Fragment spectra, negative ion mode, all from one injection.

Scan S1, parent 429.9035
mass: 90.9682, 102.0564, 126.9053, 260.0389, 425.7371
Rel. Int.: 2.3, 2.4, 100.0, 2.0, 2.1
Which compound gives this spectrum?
Reads as inorganic or metal-containing ion. It comes off at 55.9 min. Energy setting: 37.

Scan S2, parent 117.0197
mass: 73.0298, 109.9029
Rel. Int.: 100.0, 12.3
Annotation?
The ion is C4H5O4-. This scan alone may not settle the call. The spectrum may be mixed. It comes off at 55.9 min. Energy setting: 37.
Fragment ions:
- 73.0298 = C3H5O2- (CO2 lost)

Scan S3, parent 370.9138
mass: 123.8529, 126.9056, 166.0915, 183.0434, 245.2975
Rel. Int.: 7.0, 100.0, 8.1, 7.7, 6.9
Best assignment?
Reads as inorganic or metal-containing ion. It comes off at 55.9 min. Energy setting: 37.

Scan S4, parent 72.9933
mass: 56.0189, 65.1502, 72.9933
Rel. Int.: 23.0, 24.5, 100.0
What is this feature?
Ion formula probably C2HO3-. May be an in-source fragment. It comes off at 55.9 min. Energy setting: 37.

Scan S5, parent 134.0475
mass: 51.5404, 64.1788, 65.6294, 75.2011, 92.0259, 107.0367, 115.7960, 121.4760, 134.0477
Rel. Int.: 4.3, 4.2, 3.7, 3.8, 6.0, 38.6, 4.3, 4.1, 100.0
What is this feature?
The ion is C5H4N5-. It comes off at 55.8 min. Energy setting: 37.
Fragment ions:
- 92.0259 = C4H2N3- (CH2N2 lost)
- 107.0367 = C4H3N4- (HCN lost)
- 134.0477 = precursor

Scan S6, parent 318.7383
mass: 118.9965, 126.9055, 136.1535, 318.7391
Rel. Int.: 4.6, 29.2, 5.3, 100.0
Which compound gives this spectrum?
Reads as inorganic or metal-containing ion. This scan alone may not settle the call. It comes off at 55.8 min. Energy setting: 37.

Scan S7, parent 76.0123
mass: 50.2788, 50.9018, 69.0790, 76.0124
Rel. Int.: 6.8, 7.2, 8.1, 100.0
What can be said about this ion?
The ion is C2H3O3-. The selected precursor is its M+1 isotope peak. It comes off at 55.9 min. Energy setting: 37.

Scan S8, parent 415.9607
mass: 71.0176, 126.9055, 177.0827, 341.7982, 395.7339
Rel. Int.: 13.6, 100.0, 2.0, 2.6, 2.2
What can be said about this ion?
Reads as inorganic or metal-containing ion. It comes off at 55.9 min. Energy setting: 37.

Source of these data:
Species: Mus musculus
Acquired on: Thermo Q Exactive Plus Orbitrap
Treatment: 5 mM glutamine resupply after glutamine-free medium
Material: primary hepatocytes
Time: 60 min after glutamine
Genotype: wild type
Run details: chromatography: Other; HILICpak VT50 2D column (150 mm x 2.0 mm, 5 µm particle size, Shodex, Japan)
Dataset: GLS2KO vs WT mouse hepatocytes
Accession: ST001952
